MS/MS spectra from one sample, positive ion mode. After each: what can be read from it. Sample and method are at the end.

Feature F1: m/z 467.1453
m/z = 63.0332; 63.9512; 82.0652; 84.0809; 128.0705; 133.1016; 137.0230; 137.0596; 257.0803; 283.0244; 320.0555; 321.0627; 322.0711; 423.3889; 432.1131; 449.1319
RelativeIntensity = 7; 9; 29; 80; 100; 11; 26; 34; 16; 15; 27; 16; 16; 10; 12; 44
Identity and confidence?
By mass alone: 137.0596 C8H9O2+, 128.0705 C6H10NO2+, 84.0809 C5H10N+, 82.0652 C5H8N+. Commonly read as 84.0809 (lysine or pipecolate immonium), though other structures fit. Formula: undetermined. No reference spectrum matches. RT 190 s.

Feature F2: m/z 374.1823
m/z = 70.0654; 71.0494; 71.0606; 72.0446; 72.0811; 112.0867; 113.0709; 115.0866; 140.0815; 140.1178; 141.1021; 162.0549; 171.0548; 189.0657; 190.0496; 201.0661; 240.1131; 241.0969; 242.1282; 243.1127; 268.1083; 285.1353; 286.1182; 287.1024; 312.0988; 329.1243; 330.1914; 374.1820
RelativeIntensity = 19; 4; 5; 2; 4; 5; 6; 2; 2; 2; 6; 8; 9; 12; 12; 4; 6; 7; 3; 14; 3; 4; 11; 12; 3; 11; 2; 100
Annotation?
Best ion formula, uncertain: C18H24N5O4+. (p = 0.77). RT 189 s.
Peak formulas, by exact mass: 70.0654 C4H8N+; 71.0494 C4H7O+; 71.0606 C3H7N2+; 72.0446 C3H6NO+; 72.0811 C4H10N+; 112.0867 C5H10N3+; 113.0709 C5H9N2O+; 115.0866 C5H11N2O+; 140.0815 C6H10N3O+; 140.1178 C7H14N3+; 141.1021 C7H13N2O+; 162.0549 C9H8NO2+; 171.0548 C10H7N2O+; 189.0657 C10H9N2O2+; 190.0496 C10H8NO3+; 201.0661 C11H9N2O2+; 240.1131 C14H14N3O+; 241.0969 C14H13N2O2+; 242.1282 C14H16N3O+; 243.1127 C14H15N2O2+; 268.1083 C15H14N3O2+; 286.1182 C15H16N3O3+ loss of C3H8N2O; 287.1024 C15H15N2O4+ loss of C3H9N3; 329.1243 C16H17N4O4+ loss of C2H7N; 330.1914 C17H24N5O2+ loss of CO2; 374.1820 C18H24N5O4+ precursor

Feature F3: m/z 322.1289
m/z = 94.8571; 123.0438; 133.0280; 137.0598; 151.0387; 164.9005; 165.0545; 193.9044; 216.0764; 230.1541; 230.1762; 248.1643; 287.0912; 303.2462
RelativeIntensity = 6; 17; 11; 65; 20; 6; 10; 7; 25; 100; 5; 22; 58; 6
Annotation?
Losses from the precursor: H2O + NH3 to 287.0912. Ranked ion formulas (unconfirmed): C16H20NO6+ (65% of fragment height); C8H26N3O6P2+ (65% of fragment height). Under C16H20NO6+: main product ions: 287.0912 C16H15O5+, 165.0545 C9H9O3+, 151.0387 C8H7O3+, 137.0598 C8H9O2+, 133.0280 C8H5O2+, 123.0438 C7H7O2+. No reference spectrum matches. RT 191 s.

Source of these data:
Source given for the study: environmental samples
Mass spectrometer: Q Exactive
This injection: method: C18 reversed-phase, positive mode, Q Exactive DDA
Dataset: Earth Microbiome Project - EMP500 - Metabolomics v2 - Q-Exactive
